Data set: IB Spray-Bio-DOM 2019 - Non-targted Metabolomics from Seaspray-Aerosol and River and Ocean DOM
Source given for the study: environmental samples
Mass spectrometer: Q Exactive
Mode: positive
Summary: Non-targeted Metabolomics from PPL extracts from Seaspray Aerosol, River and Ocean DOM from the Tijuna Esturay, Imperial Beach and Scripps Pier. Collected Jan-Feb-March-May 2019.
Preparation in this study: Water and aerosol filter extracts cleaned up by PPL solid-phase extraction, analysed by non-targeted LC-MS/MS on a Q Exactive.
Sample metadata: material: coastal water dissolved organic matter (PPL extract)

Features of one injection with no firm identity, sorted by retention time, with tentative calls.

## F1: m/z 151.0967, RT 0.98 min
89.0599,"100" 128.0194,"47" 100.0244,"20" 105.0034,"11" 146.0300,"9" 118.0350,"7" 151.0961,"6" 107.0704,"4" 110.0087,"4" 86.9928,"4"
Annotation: Likely Triethylene glycol, OCCOCCOCCO (C6H14O4, [M+H]+). Likely class: Organooxygen compounds.
Candidates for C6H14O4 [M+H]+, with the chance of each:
- 80% Triethylene glycol, OCCOCCOCCO
- 20% none of these
Peak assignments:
- 89.0599 C4H9O2+ (*CCOCCO)
- 107.0704 C4H11O3+ (loss of C2H4O)
- 151.0961 C6H15O4+ precursor

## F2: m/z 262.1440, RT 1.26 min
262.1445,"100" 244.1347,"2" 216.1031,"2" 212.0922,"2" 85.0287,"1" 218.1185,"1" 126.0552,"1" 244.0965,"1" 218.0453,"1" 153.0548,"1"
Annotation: Ion C15H20NO3+, likely [M+H]+ of C15H19NO3; structure open.
Peak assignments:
- 85.0287 C4H5O2+ (loss of C11H15NO)
- 126.0552 C6H8NO2+ (loss of C9H12O)
- 153.0548 C8H9O3+ (loss of C7H11N)
- 216.1031 C13H14NO2+ (loss of C2H6O)
- 218.1185 C13H16NO2+ (loss of C2H4O)
- 262.1445 C15H20NO3+ precursor

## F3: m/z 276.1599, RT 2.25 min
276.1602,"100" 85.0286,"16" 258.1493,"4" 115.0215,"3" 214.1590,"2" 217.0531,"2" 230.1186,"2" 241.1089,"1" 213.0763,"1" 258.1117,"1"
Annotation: Ion C16H22NO3+, likely [M+H]+ of C16H21NO3; structure open.
Peak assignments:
- 85.0286 C4H5O2+ (loss of C12H17NO)
- 214.1590 C15H20N+ (loss of CH2O3)
- 230.1186 C14H16NO2+ (loss of C2H6O)
- 258.1493 C16H20NO2+ (loss of H2O)
- 276.1602 C16H22NO3+ precursor

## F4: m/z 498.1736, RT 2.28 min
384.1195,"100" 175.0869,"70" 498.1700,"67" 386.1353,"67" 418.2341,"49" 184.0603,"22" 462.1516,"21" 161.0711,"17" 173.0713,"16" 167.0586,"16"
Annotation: Reads as calcium adduct ion (CaC17H34N2O12+).

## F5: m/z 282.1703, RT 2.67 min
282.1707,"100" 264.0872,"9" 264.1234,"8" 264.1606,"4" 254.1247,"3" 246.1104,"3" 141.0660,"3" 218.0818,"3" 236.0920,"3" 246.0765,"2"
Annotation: The ion is C15H24NO4+. A better scan would help confirm this.

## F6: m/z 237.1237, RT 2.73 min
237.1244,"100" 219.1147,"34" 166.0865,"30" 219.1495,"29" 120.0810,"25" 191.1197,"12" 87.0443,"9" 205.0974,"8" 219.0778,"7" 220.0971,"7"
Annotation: The ion is C12H17N2O3+.
Peak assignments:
- 87.0443 C4H7O2+ (loss of C8H10N2O)
- 120.0810 C8H10N+ (loss of C4H7NO3)
- 166.0865 C9H12NO2+ (loss of C3H5NO)
- 205.0974 C11H13N2O2+ (loss of CH4O)
- 220.0971 C12H14NO3+ (loss of NH3)
- 237.1244 C12H17N2O3+ precursor

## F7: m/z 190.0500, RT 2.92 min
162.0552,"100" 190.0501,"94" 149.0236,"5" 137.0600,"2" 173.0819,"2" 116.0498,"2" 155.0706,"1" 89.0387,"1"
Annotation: Tentatively Kynurenic acid, O=C(O)c1cc(=O)c2ccccc2[nH]1 (C10H7NO3, [M+H]+).
Candidates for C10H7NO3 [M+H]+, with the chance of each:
- 62% Kynurenic acid, O=C(O)c1cc(=O)c2ccccc2[nH]1
- 6% 8-hydroxy-2-quinolinecarboxylic acid, O=C(O)c1ccc2cccc(O)c2n1
- 32% none of these
Peak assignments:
- 149.0236 C8H5O3+ (loss of C2H3N)
- 162.0552 C9H8NO2+ (loss of CO)
- 190.0501 C10H8NO3+ precursor

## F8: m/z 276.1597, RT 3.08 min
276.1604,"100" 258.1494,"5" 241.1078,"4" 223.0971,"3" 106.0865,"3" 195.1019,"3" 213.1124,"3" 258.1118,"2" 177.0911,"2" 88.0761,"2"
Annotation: Ion formula probably C16H22NO3+.
Peak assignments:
- 88.0761 C4H10NO+ (loss of C12H12O2)
- 106.0865 C4H12NO2+ (loss of C12H10O)
- 177.0911 C11H13O2+ (loss of C5H9NO)
- 195.1019 C11H15O3+ (loss of C5H7N)
- 258.1494 C16H20NO2+ (loss of H2O)
- 276.1604 C16H22NO3+ precursor

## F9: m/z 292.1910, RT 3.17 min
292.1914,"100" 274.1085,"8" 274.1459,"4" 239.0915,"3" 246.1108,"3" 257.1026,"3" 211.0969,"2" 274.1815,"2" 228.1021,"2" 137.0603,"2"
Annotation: Ion formula probably C17H26NO3+. This spectrum alone may not be enough to confirm it.

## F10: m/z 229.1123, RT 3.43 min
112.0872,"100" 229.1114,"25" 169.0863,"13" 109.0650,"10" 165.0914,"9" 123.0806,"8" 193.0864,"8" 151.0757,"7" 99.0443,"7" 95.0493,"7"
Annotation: Low-mass fragments fit 123.0806 C8H11O+, 112.0872 C5H10N3+, 109.0650 C7H9O+, 95.0493 C6H7O+. No confident formula. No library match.

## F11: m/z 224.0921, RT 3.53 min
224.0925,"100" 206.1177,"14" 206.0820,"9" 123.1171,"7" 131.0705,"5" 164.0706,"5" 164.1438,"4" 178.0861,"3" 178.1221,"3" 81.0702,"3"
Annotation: Ion C11H14NO4+, likely [M+H]+ of C11H13NO4; structure open.

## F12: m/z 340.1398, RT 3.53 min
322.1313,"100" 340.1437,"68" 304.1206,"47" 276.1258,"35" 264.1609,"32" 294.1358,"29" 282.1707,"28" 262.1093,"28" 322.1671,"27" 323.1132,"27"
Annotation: The ion is C16H22NO7+. A better scan would help confirm this.

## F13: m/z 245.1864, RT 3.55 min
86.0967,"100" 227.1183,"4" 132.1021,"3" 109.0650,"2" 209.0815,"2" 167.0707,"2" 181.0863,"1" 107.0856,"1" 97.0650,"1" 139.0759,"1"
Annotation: [M+H]+ of C12H24N2O3; a weak lead is H-Leu-Ile-OH, CCC(C)C(NC(=O)C(N)CC(C)C)C(=O)O or something close to it. Likely class: Carboxylic acids and derivatives.
Candidates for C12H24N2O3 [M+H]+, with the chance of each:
- 6% Isoleucylisoleucine, CCC(C)C(N)C(=O)NC(C(=O)O)C(C)CC
- 5% Leucylleucine, CC(C)CC(N)C(=O)NC(CC(C)C)C(=O)O
- 5% H-Leu-Ile-OH, CCC(C)C(NC(=O)C(N)CC(C)C)C(=O)O
- 4% H-Ile-Leu-OH, CCC(C)C(N)C(=O)NC(CC(C)C)C(=O)O
- 80% none of these
Peak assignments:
- 86.0967 C5H12N+ (loss of C7H13NO3)

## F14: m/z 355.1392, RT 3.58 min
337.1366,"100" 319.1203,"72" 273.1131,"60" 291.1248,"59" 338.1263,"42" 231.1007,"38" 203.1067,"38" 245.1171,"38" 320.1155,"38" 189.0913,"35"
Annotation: Ion C17H23O8+, likely [M+H]+ of C17H22O8; structure open.
Peak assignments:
- 189.0913 C12H13O2+ (loss of C5H10O6)
- 203.1067 C13H15O2+ (loss of C4H8O6)
- 245.1171 C15H17O3+ (loss of C2H6O5)
- 273.1131 C16H17O4+ (loss of CH6O4)

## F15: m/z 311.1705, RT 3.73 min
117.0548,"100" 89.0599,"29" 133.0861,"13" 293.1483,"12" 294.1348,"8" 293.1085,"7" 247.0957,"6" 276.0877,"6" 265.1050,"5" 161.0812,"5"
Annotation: [M+H]+ of C13H26O8; a weak lead is COC(=O)COCCOCCOCCOCCOCCO or something close to it.
Candidates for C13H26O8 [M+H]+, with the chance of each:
- 21% COC(=O)COCCOCCOCCOCCOCCO
- 79% none of these
Peak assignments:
- 89.0599 C4H9O2+
- 117.0548 C5H9O3+ (loss of C8H18O5)
- 133.0861 C6H13O3+ (loss of C7H14O5)
- 161.0812 C7H13O4+ (loss of C6H14O4)

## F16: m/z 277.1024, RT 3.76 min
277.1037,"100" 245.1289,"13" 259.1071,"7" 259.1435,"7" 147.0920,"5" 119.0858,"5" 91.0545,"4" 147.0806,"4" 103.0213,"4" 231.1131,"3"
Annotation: Low-mass fragments fit 147.0920 C9H11N2+, 119.0858 C9H11+, 91.0545 C7H7+. Commonly read as 91.0545 (benzyl or tropylium), though other structures fit. No confident formula. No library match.

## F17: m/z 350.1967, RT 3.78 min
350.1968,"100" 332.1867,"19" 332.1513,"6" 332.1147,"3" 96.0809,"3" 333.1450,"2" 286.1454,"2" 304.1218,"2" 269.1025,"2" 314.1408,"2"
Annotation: Precursor loses H2O to 332.1867. Low-mass fragments fit 96.0809 C6H10N+. No confident formula. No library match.

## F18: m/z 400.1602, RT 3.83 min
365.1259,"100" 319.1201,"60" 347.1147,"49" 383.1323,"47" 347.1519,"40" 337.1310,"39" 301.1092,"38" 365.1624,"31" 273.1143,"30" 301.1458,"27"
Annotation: The ion is C18H26NO9+. A better scan would help confirm this.

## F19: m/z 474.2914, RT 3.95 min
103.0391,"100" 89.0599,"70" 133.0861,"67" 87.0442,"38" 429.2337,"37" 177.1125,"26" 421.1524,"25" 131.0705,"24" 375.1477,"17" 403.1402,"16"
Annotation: Ion formula probably C20H44NO11+.
Candidates, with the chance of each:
- 13% NOCCOCCOCCOCCOCCOCCOCCOCCOCCOCCO as [M+H]+
- 5% COC(=O)CCOCCOCCOCCOCCOCCOCCOCCOCCO as [M+NH4]+
- 3% NC(O)COCCOCCOCCOCCOCCOCCOCCOCCOCCO as [M+H]+
- 79% none of these
Peak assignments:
- 87.0442 C4H7O2+
- 89.0599 C4H9O2+
- 103.0391 C4H7O3+
- 131.0705 C6H11O3+
- 133.0861 C6H13O3+
- 177.1125 C8H17O4+
- 429.2337 C18H37O11+ (loss of C2H7N)

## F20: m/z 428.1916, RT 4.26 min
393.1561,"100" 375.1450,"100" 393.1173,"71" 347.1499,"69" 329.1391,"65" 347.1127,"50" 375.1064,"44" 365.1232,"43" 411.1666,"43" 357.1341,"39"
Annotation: No confident formula. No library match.

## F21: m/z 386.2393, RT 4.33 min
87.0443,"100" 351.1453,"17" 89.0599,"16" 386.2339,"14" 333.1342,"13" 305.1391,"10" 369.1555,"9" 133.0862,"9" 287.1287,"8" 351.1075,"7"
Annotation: Ion C16H36NO9+, likely [M+NH4]+ of C16H32O9; structure open.
Peak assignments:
- 87.0443 C4H7O2+
- 89.0599 C4H9O2+
- 133.0862 C6H13O3+

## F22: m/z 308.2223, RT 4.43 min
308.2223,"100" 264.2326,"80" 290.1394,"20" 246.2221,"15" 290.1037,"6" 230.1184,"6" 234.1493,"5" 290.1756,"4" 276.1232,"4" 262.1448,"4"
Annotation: Ion formula probably C18H30NO3+.
Peak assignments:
- 234.1493 C14H20NO2+ (loss of C4H10O)
- 246.2221 C17H28N+ (loss of CH2O3)
- 264.2326 C17H30NO+ (loss of CO2)
- 308.2223 C18H30NO3+ precursor

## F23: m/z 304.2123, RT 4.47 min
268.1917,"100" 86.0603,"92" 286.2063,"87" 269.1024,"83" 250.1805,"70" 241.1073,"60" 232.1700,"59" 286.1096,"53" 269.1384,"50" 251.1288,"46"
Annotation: Ion C15H30NO5+, likely [M+H]+ of C15H29NO5; structure open.

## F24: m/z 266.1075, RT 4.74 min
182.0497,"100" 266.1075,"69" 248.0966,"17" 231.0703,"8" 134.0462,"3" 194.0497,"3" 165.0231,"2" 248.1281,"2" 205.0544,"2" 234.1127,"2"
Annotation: Likely CSc1nc(NCC=C(C)CO)c2[nH]cnc2n1 (C11H15N5OS, [M+H]+). Likely class: Imidazopyrimidines.
Candidates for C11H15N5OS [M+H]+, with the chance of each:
- 80% CSc1nc(NCC=C(C)CO)c2[nH]cnc2n1
- 20% none of these
Peak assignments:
- 182.0497 C6H8N5S+ (*Nc1nc(SC)nc2nc[nH]c12)
- 231.0703 C11H11N4S+ (loss of H2O + NH3)
- 248.0966 C11H14N5S+ (loss of H2O)
- 266.1075 C11H16N5OS+ precursor

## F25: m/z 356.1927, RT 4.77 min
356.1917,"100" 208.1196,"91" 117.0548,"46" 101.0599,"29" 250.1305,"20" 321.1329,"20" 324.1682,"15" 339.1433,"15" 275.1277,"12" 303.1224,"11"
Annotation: Ion formula probably C14H30NO9+. A better scan would help confirm this.

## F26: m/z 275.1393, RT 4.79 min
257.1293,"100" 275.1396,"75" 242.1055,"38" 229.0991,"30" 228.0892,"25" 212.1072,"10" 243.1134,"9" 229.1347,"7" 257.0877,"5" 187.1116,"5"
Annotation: Ion C15H19N2O3+, likely [M+H]+ of C15H18N2O3; structure open.
Peak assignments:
- 187.1116 C13H15O+ (loss of C2H4N2O2)
- 212.1072 C14H14NO+ (loss of CH5NO2)
- 228.0892 C13H12N2O2+•
- 229.1347 C14H17N2O+ (loss of CH2O2)
- 242.1055 C14H14N2O2+•
- 243.1134 C14H15N2O2+ (loss of CH4O)
- 257.1293 C15H17N2O2+ (loss of H2O)
- 275.1396 C15H19N2O3+ precursor

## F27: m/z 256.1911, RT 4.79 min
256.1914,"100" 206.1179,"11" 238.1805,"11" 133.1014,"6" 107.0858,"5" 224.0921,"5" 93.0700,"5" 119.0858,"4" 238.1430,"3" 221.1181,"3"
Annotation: Ion formula probably C14H26NO3+.
Peak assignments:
- 93.0700 C7H9+ (loss of C7H17NO3)
- 107.0858 C8H11+ (loss of C6H15NO3)
- 119.0858 C9H11+ (loss of C5H15NO3)
- 133.1014 C10H13+ (loss of C4H13NO3)
- 238.1805 C14H24NO2+ (loss of H2O)
- 256.1914 C14H26NO3+ precursor

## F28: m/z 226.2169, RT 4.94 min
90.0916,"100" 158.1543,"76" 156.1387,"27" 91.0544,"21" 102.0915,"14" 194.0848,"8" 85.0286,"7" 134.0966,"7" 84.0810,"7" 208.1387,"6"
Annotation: Precursor loses C5H8 to 158.1543. Formula candidates: C14H28NO+, score 0.82. Assuming C14H28NO+: peaks explained: 158.1543 C9H20NO+, 156.1387 C9H18NO+, 102.0915 C5H12NO+, 91.0544 C7H7+, 90.0916 C4H12NO+, 84.0810 C5H10N+. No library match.

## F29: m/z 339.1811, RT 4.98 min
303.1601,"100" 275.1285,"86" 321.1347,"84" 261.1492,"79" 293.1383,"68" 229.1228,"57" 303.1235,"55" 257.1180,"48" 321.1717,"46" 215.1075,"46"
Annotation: Ion C18H27O6+, likely [M+H]+ of C18H26O6; structure open.
Peak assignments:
- 229.1228 C15H17O2+ (loss of C3H10O4)
- 257.1180 C16H17O3+ (loss of C2H10O3)
- 261.1492 C16H21O3+ (loss of C2H6O3)
- 275.1285 C16H19O4+ (loss of C2H8O2)
- 293.1383 C16H21O5+ (loss of C2H6O)
- 303.1601 C18H23O4+ (loss of 2 H2O)

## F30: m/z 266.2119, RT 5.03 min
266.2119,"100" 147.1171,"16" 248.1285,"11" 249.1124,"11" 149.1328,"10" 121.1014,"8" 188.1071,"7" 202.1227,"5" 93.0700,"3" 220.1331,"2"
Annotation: Ion formula probably C16H28NO2+.
Peak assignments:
- 93.0700 C7H9+ (loss of C9H19NO2)
- 121.1014 C9H13+ (loss of C7H15NO2)
- 147.1171 C11H15+ (loss of C5H13NO2)
- 149.1328 C11H17+ (loss of C5H11NO2)
- 266.2119 C16H28NO2+ precursor
